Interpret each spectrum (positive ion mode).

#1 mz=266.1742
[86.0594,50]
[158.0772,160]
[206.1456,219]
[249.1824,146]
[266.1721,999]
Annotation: Composition C13H25NNaO3+; not identified further. Another ion of the same compound would help confirm this. tR 4.1 min.

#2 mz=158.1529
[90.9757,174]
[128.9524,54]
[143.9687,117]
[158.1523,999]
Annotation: Ion formula probably C9H20NO+. A better scan would help confirm this. tR 4.4 min.

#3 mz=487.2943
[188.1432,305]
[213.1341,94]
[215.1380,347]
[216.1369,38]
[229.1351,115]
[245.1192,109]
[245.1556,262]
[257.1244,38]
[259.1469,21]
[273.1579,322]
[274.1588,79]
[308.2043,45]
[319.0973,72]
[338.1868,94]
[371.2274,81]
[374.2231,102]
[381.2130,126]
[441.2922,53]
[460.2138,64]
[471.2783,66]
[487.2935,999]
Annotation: Ion formula probably C26H39N4O5+. A better scan would help confirm this. (p = 0.71). tR 3.7 min.
Annotated peaks: m/z 188.1432 C13H18N+ | m/z 213.1341 C9H17N4O2+ | m/z 215.1380 C10H19N2O3+ | m/z 216.1369 C14H18NO+ | m/z 229.1351 C14H17N2O+ | m/z 257.1244 C10H17N4O4+ | m/z 259.1469 C20H19+ | m/z 273.1579 C16H21N2O2+ | m/z 374.2231 C24H28N3O+ | m/z 487.2935 C26H39N4O5+ (precursor)

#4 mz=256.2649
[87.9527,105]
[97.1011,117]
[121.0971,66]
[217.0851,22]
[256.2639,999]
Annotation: Ion formula probably C16H34NO+. tR 7.8 min.

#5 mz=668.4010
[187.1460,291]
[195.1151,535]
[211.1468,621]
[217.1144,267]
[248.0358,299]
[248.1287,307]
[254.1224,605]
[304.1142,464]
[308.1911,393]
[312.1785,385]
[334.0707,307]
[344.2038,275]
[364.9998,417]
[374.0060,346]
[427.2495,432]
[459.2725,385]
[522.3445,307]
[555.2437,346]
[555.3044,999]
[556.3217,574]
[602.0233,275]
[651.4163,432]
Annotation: Ion formula probably C31H54N7O9+. A better scan would help confirm this. (p = 0.68). tR 2.6 min.
Annotated peaks: m/z 187.1460 C14H19+ | m/z 195.1151 C15H15+ | m/z 211.1468 C16H19+ | m/z 248.1287 C14H18NO3+ | m/z 308.1911 C11H26N5O5+ | m/z 555.3044 C26H43N4O9+
Chance of each structure for C31H53N7O9 [M+H]+: CCC(C)C(N)C(=O)N1CCCC1C(=O)N1CCCC1C(=O)NC(CC(C)C)C(=O)NC(C(=O)NC(CCC(N)=O)C(=O)O)C(C)O (24%) | none of these (76%)

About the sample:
Source: Staphylococcus aureus
Acquired on: maXis
Sample metadata: extract: ethyl acetate/methanol 50/50, SPE Oasis HLB; material: bacterial isolate extract; clinical group: atopic dermatitis
Dataset: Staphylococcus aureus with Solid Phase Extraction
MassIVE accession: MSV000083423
